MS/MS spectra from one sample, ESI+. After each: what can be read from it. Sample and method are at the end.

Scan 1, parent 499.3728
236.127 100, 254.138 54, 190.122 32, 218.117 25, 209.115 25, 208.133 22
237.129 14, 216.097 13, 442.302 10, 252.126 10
Best ion formula, uncertain: C27H51N2O6+. Another ion of the same compound would help confirm this. Retention 8.4 min.

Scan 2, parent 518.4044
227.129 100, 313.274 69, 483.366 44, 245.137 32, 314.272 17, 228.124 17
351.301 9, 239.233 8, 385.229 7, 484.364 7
Best ion formula, uncertain: C28H56NO7+. Estimated probability 0.88. Retention 8.7 min.
Assigned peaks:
227.129 C12H19O4+
228.124 C11H18NO4+
313.274 C19H37O3+
483.366 C28H51O6+ (loss of H2O + NH3)
484.364 C27H50NO6+ (loss of CH6O)

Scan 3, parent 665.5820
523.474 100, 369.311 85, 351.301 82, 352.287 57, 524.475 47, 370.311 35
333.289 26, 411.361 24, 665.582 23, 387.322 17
C40H77N2O5+; most likely C40H76N2O5 as [M+H]+. No structure assigned. Class: Carboxylic acids and derivatives. Estimated probability 0.87. Retention 8.7 min.
Chance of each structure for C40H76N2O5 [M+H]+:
CCCCCCCCCCCCCC(CC(=O)NC(CCCN)C(=O)O)OC(=O)CCCCCCCCCC1CC1CCCCCC (0.25)
CCCCCCCCCC=CCCCCCCCC(=O)OC(CCCCCCCC)CCCCCCC(=O)NC(CCCN)C(=O)O (0.24)
something else (0.51)
Assigned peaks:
333.289 C21H37N2O+
351.301 C21H39N2O2+
352.287 C24H36N2+•
369.311 C21H41N2O3+
387.322 C21H43N2O4+
523.474 C33H63O4+
665.582 C40H77N2O5+ precursor

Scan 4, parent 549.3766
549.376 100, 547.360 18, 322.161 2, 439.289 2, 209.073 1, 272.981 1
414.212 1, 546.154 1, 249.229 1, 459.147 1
Best ion formula, uncertain: C30H54NaO7+. Another ion of the same compound would help confirm this. Retention 8.7 min.

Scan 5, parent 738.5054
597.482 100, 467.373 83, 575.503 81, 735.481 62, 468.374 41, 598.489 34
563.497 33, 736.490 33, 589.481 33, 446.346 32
Best ion formula, uncertain: C41H73NO8P+. Retention 8.8 min.

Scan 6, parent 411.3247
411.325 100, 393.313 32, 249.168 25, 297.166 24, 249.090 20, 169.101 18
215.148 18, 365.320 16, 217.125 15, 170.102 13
Composition C28H43O2+; not identified further. Much of the strong signal is not assigned to this ion. Retention 8.9 min.

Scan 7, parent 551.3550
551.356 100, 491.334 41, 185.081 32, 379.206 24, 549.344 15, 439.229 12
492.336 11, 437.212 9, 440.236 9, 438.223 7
Best ion formula, uncertain: C29H52NaO8+. This scan alone may not settle the call. Estimated probability 0.80. Retention 9.0 min.
Assigned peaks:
185.081 C9H13O4+
438.223 C21H35NaO8+•
439.229 C21H36NaO8+
491.334 C27H48NaO6+ (loss of C2H4O2)
551.356 C29H52NaO8+ precursor

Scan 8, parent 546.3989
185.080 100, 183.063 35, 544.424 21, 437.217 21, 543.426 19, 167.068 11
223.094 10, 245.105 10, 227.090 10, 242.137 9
Best ion formula, uncertain: C29H56NO8+. Another ion of the same compound would help confirm this. Retention 9.0 min.

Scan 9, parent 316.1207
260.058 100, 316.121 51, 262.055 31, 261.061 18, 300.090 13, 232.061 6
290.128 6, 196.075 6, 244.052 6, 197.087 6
[M+H]+ of C17H18ClN3O; best candidate, uncertain: Bumetrizole, Cc1cc(-n2nc3ccc(Cl)cc3n2)c(O)c(C(C)(C)C)c1. This scan alone may not settle the call. Estimated probability 0.58. Retention 9.0 min.
Chance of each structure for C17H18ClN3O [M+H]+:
Bumetrizole, Cc1cc(-n2nc3ccc(Cl)cc3n2)c(O)c(C(C)(C)C)c1 (0.58)
something else (0.42)
Assigned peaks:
196.075 C13H10NO+
244.052 C14H11ClNO+ (loss of C3H8N2)
260.058 C13H11ClN3O+ (loss of C4H8)
300.090 C16H15ClN3O+ (loss of CH4)
316.121 C17H19ClN3O+ precursor

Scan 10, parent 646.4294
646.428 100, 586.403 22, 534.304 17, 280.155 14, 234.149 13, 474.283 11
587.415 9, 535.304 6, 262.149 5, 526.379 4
C35H61NNaO8+; most likely C35H61NO8 as [M+Na]+. No structure assigned. This scan alone may not settle the call. Estimated probability 0.72. Retention 9.1 min.
Assigned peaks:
234.149 C14H20NO2+
280.155 C15H22NO4+
474.283 C25H41NNaO6+
534.304 C27H45NNaO8+
587.415 C33H58NNaO6+•
646.428 C35H61NNaO8+ precursor

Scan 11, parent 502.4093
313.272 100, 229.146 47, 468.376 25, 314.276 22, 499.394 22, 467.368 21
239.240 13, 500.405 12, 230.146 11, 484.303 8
Best ion formula, uncertain: C28H56NO6+. This scan alone may not settle the call. Retention 9.1 min.

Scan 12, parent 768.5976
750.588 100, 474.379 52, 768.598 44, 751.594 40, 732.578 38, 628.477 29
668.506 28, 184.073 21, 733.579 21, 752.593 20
Losses from the precursor: H2O to 750.588, 2 H2O to 732.578. Formula: undetermined. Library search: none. Retention 9.2 min.

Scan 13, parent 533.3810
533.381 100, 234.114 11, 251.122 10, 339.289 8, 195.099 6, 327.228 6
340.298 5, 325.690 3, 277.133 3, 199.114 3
Best ion formula, uncertain: C30H54NaO6+. Another ion of the same compound would help confirm this. Retention 9.2 min.

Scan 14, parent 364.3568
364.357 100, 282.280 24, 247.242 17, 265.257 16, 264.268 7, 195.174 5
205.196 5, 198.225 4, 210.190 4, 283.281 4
Best ion formula, uncertain: C24H46NO+. Estimated probability 0.89. Retention 9.2 min.
Assigned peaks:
195.174 C13H23O+
205.196 C15H25+
247.242 C18H31+
264.268 C18H34N+
282.280 C18H36NO+ (loss of C6H10)
364.357 C24H46NO+ precursor

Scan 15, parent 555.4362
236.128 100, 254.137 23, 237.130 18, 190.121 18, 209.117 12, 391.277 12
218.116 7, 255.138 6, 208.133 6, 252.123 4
Best ion formula, uncertain: C31H59N2O6+. Another ion of the same compound would help confirm this. Estimated probability 0.87. Retention 9.3 min.
Assigned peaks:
208.133 C12H18NO2+
209.117 C12H17O3+
236.128 C13H18NO3+
254.137 C13H20NO4+

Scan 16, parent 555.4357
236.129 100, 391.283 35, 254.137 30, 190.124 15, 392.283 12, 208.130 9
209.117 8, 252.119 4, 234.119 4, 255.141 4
Best ion formula, uncertain: C31H59N2O6+. Another ion of the same compound would help confirm this. Estimated probability 0.87. Retention 9.3 min.
Assigned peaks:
209.117 C12H17O3+
236.129 C13H18NO3+

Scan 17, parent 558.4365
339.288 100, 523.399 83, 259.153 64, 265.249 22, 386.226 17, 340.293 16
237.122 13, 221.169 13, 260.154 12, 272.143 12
Best ion formula, uncertain: C31H60NO7+. Estimated probability 0.69. Retention 9.4 min.
Assigned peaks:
259.153 C13H23O5+
339.288 C21H39O3+
523.399 C31H55O6+ (loss of H2O + NH3)

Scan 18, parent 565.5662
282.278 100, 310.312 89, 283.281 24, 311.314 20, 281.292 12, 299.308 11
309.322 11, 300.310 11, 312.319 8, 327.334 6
Composition C36H73N2O2+; not identified further. This scan alone may not settle the call. Retention 9.5 min.

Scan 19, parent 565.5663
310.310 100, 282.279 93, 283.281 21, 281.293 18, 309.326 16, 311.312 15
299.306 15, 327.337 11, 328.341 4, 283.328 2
Likely N-[2-(hexadecanoylamino)ethyl]octadecanamide, CCCCCCCCCCCCCCCCCC(=O)NCCNC(=O)CCCCCCCCCCCCCCC or a close isomer (C36H72N2O2, [M+H]+). Class: Fatty Acyls. Estimated probability 0.73. Retention 9.5 min.
Chance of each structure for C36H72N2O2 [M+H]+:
N-[2-(hexadecanoylamino)ethyl]octadecanamide, CCCCCCCCCCCCCCCCCC(=O)NCCNC(=O)CCCCCCCCCCCCCCC (0.73)
something else (0.27)
Assigned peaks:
282.279 C18H36NO+
299.306 C18H39N2O+
309.326 C20H41N2+
310.310 C20H40NO+
327.337 C20H43N2O+

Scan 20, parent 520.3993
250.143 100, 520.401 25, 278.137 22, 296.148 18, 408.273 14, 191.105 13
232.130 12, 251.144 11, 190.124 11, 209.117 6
Best ion formula, uncertain: C31H54NO5+. This scan alone may not settle the call. Estimated probability 0.77. Retention 9.6 min.
Assigned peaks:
209.117 C12H17O3+
250.143 C14H20NO3+
278.137 C15H20NO4+
296.148 C15H22NO5+
408.273 C23H38NO5+
520.401 C31H54NO5+ precursor

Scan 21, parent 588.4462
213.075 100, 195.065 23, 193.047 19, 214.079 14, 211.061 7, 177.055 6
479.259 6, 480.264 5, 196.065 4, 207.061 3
Best ion formula, uncertain: C32H62NO8+. Another ion of the same compound would help confirm this. Estimated probability 0.78. Retention 9.6 min.
Assigned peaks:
177.055 C10H9O3+
195.065 C10H11O4+
211.061 C10H11O5+
213.075 C10H13O5+

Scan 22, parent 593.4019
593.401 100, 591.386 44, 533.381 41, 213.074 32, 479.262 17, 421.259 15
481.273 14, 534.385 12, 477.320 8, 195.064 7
Best ion formula, uncertain: C32H58NaO8+. This scan alone may not settle the call. Retention 9.6 min.

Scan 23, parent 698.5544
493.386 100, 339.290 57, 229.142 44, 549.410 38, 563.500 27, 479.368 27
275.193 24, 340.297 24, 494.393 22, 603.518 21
Composition C40H76NO8+; not identified further. This scan alone may not settle the call. Retention 9.7 min.

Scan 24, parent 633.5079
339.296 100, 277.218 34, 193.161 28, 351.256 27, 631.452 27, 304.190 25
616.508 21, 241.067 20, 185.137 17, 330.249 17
Composition C39H69O6+; not identified further. This scan alone may not settle the call. Much of the strong signal is not assigned to this ion. Retention 9.7 min.

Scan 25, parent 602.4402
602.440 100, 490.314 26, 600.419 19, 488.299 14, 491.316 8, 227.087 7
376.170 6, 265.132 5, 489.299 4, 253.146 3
Best ion formula, uncertain: C34H61NNaO6+. This scan alone may not settle the call. Estimated probability 0.80. Retention 9.7 min.
Assigned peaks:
253.146 C17H19NO+•
265.132 C14H19NO4+•
488.299 C26H43NNaO6+
490.314 C26H45NNaO6+
602.440 C34H61NNaO6+ precursor

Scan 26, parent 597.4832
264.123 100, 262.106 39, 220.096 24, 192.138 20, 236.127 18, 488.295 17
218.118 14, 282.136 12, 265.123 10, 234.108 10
Best ion formula, uncertain: C34H65N2O6+. Another ion of the same compound would help confirm this. Estimated probability 0.72. Retention 9.8 min.
Assigned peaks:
192.138 C12H18NO+
218.118 C13H16NO2+
220.096 C12H14NO3+
236.127 C13H18NO3+
262.106 C14H16NO4+
264.123 C14H18NO4+
265.123 C18H17O2+

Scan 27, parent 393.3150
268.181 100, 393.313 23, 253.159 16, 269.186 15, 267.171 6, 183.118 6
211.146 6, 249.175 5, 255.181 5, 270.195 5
C28H41O+; most likely C28H40O as [M+H]+. No structure assigned. This scan alone may not settle the call. Estimated probability 0.79. Retention 9.9 min.
Chance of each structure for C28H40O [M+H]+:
Ergosta-4,6,8(14),22-tetraen-3-one, CC(C)C(C)C=CC(C)C1CCC2=C3C=CC4=CC(=O)CCC4(C)C3CCC21C (0.22)
C=C(C=CC(C)C1CCC2C3=CC=C4CCCCC4(C)C3CCC21C)C(C)C=O (0.05)
CC(C)C(C)C=CC(C)C1C=CC2C3=C(CCC21C)C1(C)CCC(=O)CC1=CC3 (in silico) (0.03)
something else (0.70)
Assigned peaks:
253.159 C18H21O+
268.181 C19H24O+•
393.313 C28H41O+ precursor

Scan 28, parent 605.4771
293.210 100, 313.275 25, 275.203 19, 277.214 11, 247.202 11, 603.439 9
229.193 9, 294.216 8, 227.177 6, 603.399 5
Best ion formula, uncertain: C37H65O6+. This scan alone may not settle the call. Estimated probability 0.86. Retention 9.9 min.
Assigned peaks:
293.210 C18H29O3+
313.275 C19H37O3+

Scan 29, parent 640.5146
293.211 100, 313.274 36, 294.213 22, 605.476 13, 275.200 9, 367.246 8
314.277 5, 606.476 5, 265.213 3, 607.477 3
C37H70NO7+; most likely C37H66O7 as [M+NH4]+. No structure assigned. Estimated probability 0.90. Retention 9.9 min.
Assigned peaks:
275.200 C18H27O2+
293.211 C18H29O3+
313.274 C19H37O3+
367.246 C21H35O5+
605.476 C37H65O6+ (loss of H2O + NH3)

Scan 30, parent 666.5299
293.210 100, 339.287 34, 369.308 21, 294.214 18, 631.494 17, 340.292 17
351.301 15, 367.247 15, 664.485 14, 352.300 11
C39H72NO7+; most likely C39H68O7 as [M+NH4]+. No structure assigned. This scan alone may not settle the call. Estimated probability 0.79. Retention 10.0 min.
Chance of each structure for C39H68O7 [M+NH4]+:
Uvaricin, CCCCCCCCCCC(OC(C)=O)C1CCC(C2CCC(C(O)CCCCCCCCCCCCC3=CC(C)OC3=O)O2)O1 (0.25)
something else (0.75)
Assigned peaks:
293.210 C18H29O3+
352.300 C25H38N+
367.247 C21H35O5+
631.494 C39H67O6+ (loss of H2O + NH3)

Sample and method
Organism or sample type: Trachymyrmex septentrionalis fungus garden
MS platform: maXis
Extract: dichloromethane/methanol
Material: fungus garden
Method: C18 reversed phase, ESI, maXis Q-TOF
Study: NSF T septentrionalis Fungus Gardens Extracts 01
